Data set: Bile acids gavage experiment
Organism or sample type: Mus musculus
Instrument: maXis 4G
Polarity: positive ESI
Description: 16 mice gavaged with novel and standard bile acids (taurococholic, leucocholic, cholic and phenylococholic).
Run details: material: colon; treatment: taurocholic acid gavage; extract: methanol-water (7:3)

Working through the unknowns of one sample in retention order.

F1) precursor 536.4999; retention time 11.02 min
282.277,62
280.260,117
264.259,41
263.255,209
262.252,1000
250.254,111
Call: Likely the lipid Cer 34:2;O2 (C34H65NO3, [M+H]+). A better scan would help confirm this.
Assigned peaks: 250.254 = C17H32N+; 262.252 = C18H32N+

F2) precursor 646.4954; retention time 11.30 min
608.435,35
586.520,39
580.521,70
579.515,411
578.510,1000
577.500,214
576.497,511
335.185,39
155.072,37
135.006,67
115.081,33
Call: Reads as inorganic or metal-containing ion. A better scan would help confirm this.

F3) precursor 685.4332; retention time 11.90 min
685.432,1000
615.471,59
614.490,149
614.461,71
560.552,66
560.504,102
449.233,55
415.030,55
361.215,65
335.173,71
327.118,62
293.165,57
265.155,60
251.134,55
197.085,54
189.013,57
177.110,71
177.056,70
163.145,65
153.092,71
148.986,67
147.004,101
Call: The ion is C42H63NaO4P+. This ion alone may not settle the call.
